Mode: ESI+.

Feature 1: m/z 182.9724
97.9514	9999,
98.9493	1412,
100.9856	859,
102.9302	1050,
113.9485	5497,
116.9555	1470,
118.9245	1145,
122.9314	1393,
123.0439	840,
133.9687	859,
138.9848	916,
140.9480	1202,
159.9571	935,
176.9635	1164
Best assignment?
Likely inorganic or metal-containing ion. RT 77 s.

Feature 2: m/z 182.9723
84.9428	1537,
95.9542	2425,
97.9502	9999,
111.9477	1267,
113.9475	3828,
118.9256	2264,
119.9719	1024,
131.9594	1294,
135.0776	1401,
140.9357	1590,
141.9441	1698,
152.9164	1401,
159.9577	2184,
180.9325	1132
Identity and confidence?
Likely inorganic or metal-containing ion. RT 95 s.

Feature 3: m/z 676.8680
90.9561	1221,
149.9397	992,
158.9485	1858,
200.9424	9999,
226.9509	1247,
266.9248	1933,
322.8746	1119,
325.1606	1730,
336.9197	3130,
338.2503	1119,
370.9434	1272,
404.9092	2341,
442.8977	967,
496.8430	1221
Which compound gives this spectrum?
Likely inorganic or metal-containing ion. RT 377 s.

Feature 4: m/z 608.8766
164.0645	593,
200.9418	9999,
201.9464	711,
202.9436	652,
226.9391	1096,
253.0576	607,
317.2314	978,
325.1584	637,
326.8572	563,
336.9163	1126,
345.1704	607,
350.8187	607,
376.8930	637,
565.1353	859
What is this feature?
Likely inorganic or metal-containing ion. RT 380 s.

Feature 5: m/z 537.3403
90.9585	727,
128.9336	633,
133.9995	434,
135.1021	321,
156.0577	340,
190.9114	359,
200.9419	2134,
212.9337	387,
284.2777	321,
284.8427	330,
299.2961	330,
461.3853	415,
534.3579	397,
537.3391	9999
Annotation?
Best ion formula, uncertain: C28H50NaO8+. A better scan would help confirm this. RT 382 s.

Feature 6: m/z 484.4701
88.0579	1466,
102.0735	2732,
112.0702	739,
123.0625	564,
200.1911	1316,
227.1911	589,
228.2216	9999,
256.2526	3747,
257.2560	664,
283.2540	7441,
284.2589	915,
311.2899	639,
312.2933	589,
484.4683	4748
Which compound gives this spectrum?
Best ion formula, uncertain: C30H62NO3+. A better scan would help confirm this. Much of the strong signal is not assigned to this ion. RT 398 s.

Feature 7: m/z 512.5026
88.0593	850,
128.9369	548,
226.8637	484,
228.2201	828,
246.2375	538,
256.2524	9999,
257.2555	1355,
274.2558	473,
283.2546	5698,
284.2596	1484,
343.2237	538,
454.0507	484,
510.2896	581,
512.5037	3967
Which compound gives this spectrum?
Composition C32H66NO3+; not identified further. A better scan would help confirm this. Much of the strong signal is not assigned to this ion. RT 401 s.

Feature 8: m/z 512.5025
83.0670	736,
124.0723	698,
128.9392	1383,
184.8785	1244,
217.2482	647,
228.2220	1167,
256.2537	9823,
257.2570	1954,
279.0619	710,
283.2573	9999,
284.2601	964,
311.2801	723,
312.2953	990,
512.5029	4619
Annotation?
Best ion formula, uncertain: C32H66NO3+. A better scan would help confirm this. Much of the strong signal is not assigned to this ion. RT 402 s.

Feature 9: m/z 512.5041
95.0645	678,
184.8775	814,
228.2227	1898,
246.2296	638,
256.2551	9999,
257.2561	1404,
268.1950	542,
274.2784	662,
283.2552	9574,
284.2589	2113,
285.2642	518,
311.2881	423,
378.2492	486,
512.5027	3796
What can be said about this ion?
Composition C32H66NO3+; not identified further. A better scan would help confirm this. Much of the strong signal is not assigned to this ion. RT 403 s.

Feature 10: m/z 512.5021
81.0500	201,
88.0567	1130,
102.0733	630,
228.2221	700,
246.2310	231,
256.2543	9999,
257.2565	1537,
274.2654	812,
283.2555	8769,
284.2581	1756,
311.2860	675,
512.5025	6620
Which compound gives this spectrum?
Best ion formula, uncertain: C32H66NO3+. A better scan would help confirm this. Much of the strong signal is not assigned to this ion. RT 404 s.

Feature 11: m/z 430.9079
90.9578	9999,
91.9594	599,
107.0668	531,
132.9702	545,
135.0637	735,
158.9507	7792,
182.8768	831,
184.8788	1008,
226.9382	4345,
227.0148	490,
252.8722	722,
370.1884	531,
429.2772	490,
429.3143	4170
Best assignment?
Likely inorganic or metal-containing ion. RT 405 s.

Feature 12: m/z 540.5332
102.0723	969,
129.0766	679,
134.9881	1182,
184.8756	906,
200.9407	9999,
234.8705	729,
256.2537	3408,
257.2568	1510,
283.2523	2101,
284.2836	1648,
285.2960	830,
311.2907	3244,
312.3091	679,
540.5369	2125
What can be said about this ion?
Best ion formula, uncertain: C34H70NO3+. A better scan would help confirm this. Much of the strong signal is not assigned to this ion. RT 405 s.

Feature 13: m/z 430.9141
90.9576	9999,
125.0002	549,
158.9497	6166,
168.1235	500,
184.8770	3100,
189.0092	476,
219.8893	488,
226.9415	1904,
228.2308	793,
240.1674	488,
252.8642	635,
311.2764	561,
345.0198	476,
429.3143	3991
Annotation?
Likely inorganic or metal-containing ion. RT 406 s.

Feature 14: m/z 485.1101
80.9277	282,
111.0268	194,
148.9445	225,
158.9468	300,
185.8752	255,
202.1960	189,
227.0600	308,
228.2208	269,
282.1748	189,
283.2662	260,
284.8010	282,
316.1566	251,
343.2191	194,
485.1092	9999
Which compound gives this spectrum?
Best ion formula, uncertain: C23H21F3N2NaO3S+. This ion alone may not settle the call. RT 407 s.

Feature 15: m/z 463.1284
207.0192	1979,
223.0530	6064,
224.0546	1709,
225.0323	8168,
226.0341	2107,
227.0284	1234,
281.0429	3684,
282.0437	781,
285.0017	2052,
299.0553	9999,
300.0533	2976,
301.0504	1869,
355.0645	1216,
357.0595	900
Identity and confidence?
Best ion formula, uncertain: C23H22F3N2O3S+. A better scan would help confirm this. RT 407 s.
Peak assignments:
  355.0645 C20H12F3NS+•

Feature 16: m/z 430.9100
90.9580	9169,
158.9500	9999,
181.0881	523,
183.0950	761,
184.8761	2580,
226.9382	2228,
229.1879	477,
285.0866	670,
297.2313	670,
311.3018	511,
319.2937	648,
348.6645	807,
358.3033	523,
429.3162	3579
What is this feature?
Likely inorganic or metal-containing ion. RT 410 s.

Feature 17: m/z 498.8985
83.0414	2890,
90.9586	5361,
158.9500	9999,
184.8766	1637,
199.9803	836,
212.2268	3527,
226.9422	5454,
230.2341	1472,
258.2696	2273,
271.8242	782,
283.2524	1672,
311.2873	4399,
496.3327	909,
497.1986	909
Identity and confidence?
Likely inorganic or metal-containing ion. RT 410 s.

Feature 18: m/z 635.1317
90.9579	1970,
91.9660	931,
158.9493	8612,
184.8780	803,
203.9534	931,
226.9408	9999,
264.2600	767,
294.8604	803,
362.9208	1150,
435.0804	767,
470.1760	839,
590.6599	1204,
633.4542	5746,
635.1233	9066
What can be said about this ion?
Likely inorganic or metal-containing ion. A better scan would help confirm this. RT 414 s.

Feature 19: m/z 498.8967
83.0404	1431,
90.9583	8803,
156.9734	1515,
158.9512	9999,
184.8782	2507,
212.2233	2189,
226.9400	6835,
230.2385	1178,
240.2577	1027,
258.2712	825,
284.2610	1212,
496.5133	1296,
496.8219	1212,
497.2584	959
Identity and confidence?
Likely inorganic or metal-containing ion. RT 415 s.

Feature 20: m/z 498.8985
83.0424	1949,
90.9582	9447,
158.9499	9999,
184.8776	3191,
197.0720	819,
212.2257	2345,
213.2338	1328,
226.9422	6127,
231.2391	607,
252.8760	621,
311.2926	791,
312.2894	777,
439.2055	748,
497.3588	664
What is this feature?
Likely inorganic or metal-containing ion. RT 416 s.

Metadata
MS platform: maXis
Study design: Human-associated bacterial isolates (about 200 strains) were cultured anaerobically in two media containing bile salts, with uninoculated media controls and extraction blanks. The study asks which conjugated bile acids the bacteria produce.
Run type: blank
Method: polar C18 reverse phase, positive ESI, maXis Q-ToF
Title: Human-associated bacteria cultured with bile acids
